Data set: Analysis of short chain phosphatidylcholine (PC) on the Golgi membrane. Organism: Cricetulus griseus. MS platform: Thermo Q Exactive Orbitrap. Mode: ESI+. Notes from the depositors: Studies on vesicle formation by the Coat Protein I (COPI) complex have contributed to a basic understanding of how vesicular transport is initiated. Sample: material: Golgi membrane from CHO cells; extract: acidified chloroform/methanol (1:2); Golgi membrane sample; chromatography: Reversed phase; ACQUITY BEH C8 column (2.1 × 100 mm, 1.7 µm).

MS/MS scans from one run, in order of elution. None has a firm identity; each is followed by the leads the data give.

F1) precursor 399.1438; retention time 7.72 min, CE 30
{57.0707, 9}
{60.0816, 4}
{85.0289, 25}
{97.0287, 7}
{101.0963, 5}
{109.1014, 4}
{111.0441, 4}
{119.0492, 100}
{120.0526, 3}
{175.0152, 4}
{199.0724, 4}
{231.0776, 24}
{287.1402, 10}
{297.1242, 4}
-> Fragments with one fitting formula: 101.0963 C6H13O+, 97.0287 C5H5O2+, 85.0289 C4H5O2+. Often a marker: 85.0289 (the acylcarnitine marker); isomers are possible. The spectrum may be mixed.

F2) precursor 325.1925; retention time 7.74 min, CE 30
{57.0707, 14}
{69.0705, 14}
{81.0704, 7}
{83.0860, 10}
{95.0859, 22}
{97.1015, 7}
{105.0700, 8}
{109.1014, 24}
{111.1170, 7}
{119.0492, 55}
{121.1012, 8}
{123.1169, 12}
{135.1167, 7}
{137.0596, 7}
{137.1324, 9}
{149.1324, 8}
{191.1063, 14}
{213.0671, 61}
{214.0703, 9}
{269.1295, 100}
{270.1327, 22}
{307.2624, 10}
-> Losses from the precursor: C4H8 to 269.1295. Fragments with one fitting formula: 149.1324 C11H17+, 137.1324 C10H17+, 135.1167 C10H15+, 121.1012 C9H13+, 111.1170 C8H15+, 109.1014 C8H13+, 105.0700 C8H9+, 97.1015 C7H13+, 95.0859 C7H11+, 83.0860 C6H11+, 81.0704 C6H9+, 69.0705 C5H9+. The spectrum may be mixed.

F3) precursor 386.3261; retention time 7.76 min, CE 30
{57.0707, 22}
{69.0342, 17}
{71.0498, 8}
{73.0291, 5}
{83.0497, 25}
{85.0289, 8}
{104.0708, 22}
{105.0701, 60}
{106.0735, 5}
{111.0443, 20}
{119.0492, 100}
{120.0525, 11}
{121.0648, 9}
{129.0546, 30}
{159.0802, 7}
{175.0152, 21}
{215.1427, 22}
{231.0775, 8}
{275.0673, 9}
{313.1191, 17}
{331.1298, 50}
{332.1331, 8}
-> Fragments with one fitting formula: 129.0546 C6H9O3+, 121.0648 C8H9O+, 111.0443 C6H7O2+, 105.0701 C8H9+, 104.0708 C4H10NO2+, 85.0289 C4H5O2+, 83.0497 C5H7O+, 73.0291 C3H5O2+, 71.0498 C4H7O+, 69.0342 C4H5O+. The spectrum may be mixed.

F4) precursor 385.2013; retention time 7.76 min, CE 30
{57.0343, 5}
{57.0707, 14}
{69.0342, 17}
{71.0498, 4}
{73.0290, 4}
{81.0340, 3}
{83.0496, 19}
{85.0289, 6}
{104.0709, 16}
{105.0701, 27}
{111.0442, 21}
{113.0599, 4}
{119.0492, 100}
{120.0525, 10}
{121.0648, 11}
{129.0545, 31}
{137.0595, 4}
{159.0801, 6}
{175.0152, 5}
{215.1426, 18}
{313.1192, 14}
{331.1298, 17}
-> Fragments with one fitting formula: 129.0545 C6H9O3+, 121.0648 C8H9O+, 111.0442 C6H7O2+, 105.0701 C8H9+, 104.0709 C4H10NO2+, 85.0289 C4H5O2+, 83.0496 C5H7O+, 69.0342 C4H5O+. The spectrum may be mixed.

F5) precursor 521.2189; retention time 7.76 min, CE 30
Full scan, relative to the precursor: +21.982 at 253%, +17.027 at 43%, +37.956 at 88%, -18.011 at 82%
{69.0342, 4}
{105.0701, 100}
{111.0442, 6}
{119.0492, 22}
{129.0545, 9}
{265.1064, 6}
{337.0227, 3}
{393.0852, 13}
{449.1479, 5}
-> Fragments with one fitting formula: 129.0545 C6H9O3+, 111.0442 C6H7O2+, 105.0701 C8H9+.

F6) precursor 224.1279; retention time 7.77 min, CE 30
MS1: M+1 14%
{55.0551, 4} = C4H7+
{57.0707, 12} = C4H9+
{58.0660, 14} = C3H8N+
{60.0816, 9} = C3H10N+
{69.0706, 14} = C5H9+
{71.0862, 6} = C5H11+
{81.0704, 6} = C6H9+
{83.0860, 11} = C6H11+
{85.1016, 4} = C6H13+
{93.0703, 13} = C7H9+
{95.0858, 9} = C7H11+
{97.1016, 5} = C7H13+
{109.1013, 11} = C8H13+
{111.1170, 4} = C8H15+
{121.0648, 16} = C8H9O+
{121.1012, 5} = C9H13+
{123.1168, 6}
{137.1322, 5} = C10H17+
{149.1324, 5} = C11H17+
{165.0544, 42} = C9H9O3+
{166.0576, 5}
{224.1277, 100} = C12H18NO3+ (precursor)
-> Tentative composition C12H18NO3+. Confidence 0.88.

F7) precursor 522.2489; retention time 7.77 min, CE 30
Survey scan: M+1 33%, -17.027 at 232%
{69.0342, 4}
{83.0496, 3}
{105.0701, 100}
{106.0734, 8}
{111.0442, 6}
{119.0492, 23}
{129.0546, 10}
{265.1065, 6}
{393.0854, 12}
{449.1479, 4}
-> Fragments with one fitting formula: 129.0546 C6H9O3+, 111.0442 C6H7O2+, 105.0701 C8H9+.

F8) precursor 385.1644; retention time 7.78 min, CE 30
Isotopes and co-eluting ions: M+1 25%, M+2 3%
{55.0551, 3}
{57.0343, 5} = C3H5O+
{57.0707, 12} = C4H9+
{69.0342, 15} = C4H5O+
{71.0498, 3}
{73.0291, 4} = C3H5O2+
{81.0340, 3}
{83.0497, 17} = C5H7O+
{85.0289, 6} = C4H5O2+
{104.0708, 14}
{105.0701, 18} = C8H9+
{111.0442, 25} = C6H7O2+
{119.0492, 100} = C8H7O+
{120.0525, 9}
{121.0648, 9} = C8H9O+
{129.0546, 28} = C6H9O3+
{137.0596, 4} = C8H9O2+
{159.0802, 5} = C11H11O+
{215.1427, 15} = C15H19O+
{285.1244, 4}
{313.1193, 12}
{331.1298, 6}
-> Ion C22H25O6+, likely [M+H]+ of C22H24O6; structure open. A better scan would help confirm this. Confidence 0.87.

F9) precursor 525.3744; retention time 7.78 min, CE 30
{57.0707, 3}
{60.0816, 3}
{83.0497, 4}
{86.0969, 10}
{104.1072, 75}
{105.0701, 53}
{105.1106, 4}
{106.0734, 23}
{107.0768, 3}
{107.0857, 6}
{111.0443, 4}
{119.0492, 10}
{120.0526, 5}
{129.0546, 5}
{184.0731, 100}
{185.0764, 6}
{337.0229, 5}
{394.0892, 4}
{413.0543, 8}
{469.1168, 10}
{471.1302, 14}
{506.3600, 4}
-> Ion formula C26H55NO7P+; adduct and structure open. The selected precursor is its M+1 isotope peak. Confidence 0.96. The spectrum may be mixed.

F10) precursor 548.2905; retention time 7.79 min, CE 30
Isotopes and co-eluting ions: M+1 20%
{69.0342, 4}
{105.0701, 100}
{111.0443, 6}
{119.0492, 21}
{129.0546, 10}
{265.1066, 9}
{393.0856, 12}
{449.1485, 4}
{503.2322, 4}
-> Fragments with one fitting formula: 129.0546 C6H9O3+, 111.0443 C6H7O2+, 105.0701 C8H9+. Formula candidates: C26H48NO7P2+, score 0.28.

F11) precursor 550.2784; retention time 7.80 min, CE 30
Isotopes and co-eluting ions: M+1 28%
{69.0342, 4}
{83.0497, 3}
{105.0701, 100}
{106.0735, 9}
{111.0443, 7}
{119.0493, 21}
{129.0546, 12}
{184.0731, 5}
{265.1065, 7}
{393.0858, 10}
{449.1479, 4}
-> Fragments with one fitting formula: 129.0546 C6H9O3+, 111.0443 C6H7O2+, 105.0701 C8H9+. Formula candidates: C32H40NO7+, score 0.12.

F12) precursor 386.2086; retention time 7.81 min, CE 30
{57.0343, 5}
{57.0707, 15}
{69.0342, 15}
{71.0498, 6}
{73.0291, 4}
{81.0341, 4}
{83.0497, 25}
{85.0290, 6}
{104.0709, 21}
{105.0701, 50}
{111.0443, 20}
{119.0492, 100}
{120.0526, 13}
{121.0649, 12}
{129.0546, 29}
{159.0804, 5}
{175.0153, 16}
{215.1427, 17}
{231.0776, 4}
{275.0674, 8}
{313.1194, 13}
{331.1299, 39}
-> Fragments with one fitting formula: 129.0546 C6H9O3+, 121.0649 C8H9O+, 111.0443 C6H7O2+, 105.0701 C8H9+, 104.0709 C4H10NO2+, 85.0290 C4H5O2+, 83.0497 C5H7O+, 71.0498 C4H7O+, 69.0342 C4H5O+. The spectrum may be mixed.

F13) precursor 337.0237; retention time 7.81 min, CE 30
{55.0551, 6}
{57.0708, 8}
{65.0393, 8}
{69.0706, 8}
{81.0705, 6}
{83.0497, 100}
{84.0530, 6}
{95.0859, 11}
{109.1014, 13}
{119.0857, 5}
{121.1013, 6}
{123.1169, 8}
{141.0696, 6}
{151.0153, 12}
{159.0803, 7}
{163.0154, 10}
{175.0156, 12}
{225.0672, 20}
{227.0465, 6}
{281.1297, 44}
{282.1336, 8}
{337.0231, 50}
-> Fragments with one fitting formula: 121.1013 C9H13+, 119.0857 C9H11+, 109.1014 C8H13+, 95.0859 C7H11+, 83.0497 C5H7O+, 81.0705 C6H9+, 69.0706 C5H9+. The spectrum may be mixed.

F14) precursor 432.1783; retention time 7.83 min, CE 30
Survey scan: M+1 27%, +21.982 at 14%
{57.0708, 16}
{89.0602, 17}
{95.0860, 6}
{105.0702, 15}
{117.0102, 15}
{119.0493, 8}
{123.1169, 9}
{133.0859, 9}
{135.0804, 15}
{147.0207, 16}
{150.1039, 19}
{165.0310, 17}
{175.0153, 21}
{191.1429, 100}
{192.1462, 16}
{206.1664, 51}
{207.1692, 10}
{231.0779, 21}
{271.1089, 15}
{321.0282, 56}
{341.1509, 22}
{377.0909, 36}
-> Fragments with one fitting formula: 135.0804 C9H11O+, 133.0859 C6H13O3+, 105.0702 C8H9+, 95.0860 C7H11+, 89.0602 C4H9O2+. Often a marker: 89.0602 (polyethylene glycol unit); isomers are possible.

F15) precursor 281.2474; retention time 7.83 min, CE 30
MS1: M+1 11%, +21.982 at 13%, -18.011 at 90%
{57.0707, 52} = C4H9+
{67.0550, 18} = C5H7+
{69.0706, 39} = C5H9+
{70.0421, 17}
{71.0863, 33} = C5H11+
{81.0705, 39} = C6H9+
{83.0861, 38} = C6H11+
{85.1018, 14} = C6H13+
{95.0860, 56} = C7H11+
{97.1016, 34} = C7H13+
{107.0857, 18} = C8H11+
{109.1014, 54} = C8H13+
{111.1171, 19} = C8H15+
{119.0493, 100}
{121.1013, 22} = C9H13+
{123.1169, 42}
{135.1168, 18} = C10H15+
{136.0518, 61}
{137.0597, 39}
{137.1325, 16} = C10H17+
{149.1326, 17} = C11H17+
{245.2258, 17}
-> Ion formula C18H33O2+; adduct and structure open. Confidence 1.00.

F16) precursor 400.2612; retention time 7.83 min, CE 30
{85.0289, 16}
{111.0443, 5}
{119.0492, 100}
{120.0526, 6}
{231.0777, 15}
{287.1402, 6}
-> Formula candidates: C21H39NO4P+, score 0.86. Under C21H39NO4P+: fragment formulas: 287.1402 C14H24O4P+, 231.0777 C10H16O4P+, 119.0492 C8H7O+. The spectrum may be mixed.

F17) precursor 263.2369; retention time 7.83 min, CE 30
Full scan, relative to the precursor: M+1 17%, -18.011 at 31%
{57.0707, 21} = C4H9+
{69.0342, 54} = C4H5O+
{69.0706, 12} = C5H9+
{81.0340, 20} = C5H5O+
{81.0705, 21} = C6H9+
{83.0497, 43} = C5H7O+
{85.0289, 24}
{95.0859, 29} = C7H11+
{107.0859, 11} = C8H11+
{109.1014, 26} = C8H13+
{111.0443, 25}
{119.0492, 100}
{121.1011, 17} = C9H13+
{123.1170, 19}
{129.0546, 29}
{135.0804, 71} = C9H11O+
{137.1324, 10} = C10H17+
{149.1323, 11} = C11H17+
{164.9298, 12}
{191.1428, 13} = C13H19O+
{245.2260, 29} = C18H29+
{263.2365, 32} = C18H31O+ (precursor)
-> Ion formula C18H31O+; adduct and structure open. Confidence 1.00.

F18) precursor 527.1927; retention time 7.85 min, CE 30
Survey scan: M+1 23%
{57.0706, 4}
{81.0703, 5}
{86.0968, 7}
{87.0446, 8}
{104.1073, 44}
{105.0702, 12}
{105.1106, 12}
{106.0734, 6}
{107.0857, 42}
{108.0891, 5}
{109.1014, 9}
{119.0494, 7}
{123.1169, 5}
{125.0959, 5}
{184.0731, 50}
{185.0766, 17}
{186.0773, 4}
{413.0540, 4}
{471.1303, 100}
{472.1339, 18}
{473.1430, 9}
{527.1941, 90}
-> Losses from the precursor: C4H8 to 471.1303. Fragments with one fitting formula: 109.1014 C8H13+, 107.0857 C8H11+, 105.0702 C8H9+, 104.1073 C5H14NO+, 87.0446 C4H7O2+, 86.0968 C5H12N+, 81.0703 C6H9+. Often a marker: 104.1073 (choline); isomers are possible.

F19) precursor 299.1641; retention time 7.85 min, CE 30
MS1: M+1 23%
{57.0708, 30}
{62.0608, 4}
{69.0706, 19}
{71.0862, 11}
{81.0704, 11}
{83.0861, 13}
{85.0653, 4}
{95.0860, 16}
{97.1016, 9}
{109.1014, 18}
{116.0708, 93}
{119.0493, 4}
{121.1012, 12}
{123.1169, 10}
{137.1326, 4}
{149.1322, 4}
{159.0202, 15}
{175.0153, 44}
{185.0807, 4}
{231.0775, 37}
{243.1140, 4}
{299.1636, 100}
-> Tentative composition C19H23O3+.

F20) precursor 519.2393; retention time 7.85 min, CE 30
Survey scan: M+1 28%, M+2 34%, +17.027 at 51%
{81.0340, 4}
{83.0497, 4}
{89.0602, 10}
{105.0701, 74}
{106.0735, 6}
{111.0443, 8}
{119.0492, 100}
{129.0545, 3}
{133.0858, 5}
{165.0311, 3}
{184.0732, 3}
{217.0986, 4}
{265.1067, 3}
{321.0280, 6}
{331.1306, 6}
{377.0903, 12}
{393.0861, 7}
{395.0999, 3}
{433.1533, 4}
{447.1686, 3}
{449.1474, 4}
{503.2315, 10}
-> Fragments with one fitting formula: 111.0443 C6H7O2+, 105.0701 C8H9+, 89.0602 C4H9O2+.

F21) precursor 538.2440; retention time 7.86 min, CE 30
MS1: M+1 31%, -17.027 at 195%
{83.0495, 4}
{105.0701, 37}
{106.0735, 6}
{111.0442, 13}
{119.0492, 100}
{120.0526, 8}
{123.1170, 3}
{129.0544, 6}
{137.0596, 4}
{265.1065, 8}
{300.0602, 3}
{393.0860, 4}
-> Fragments with one fitting formula: 111.0442 C6H7O2+, 105.0701 C8H9+.

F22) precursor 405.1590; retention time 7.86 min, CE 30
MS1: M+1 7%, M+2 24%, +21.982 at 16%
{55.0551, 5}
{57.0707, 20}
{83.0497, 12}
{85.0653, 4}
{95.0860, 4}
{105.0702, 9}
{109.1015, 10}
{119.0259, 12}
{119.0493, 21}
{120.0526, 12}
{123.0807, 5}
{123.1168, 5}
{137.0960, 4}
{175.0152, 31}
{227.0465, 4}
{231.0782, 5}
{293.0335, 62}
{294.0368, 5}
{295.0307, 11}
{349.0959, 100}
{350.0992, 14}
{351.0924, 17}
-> Fragments with one fitting formula: 109.1015 C8H13+, 105.0702 C8H9+, 83.0497 C5H7O+. Formula candidates: C18H31O6P2+, score 0.21.
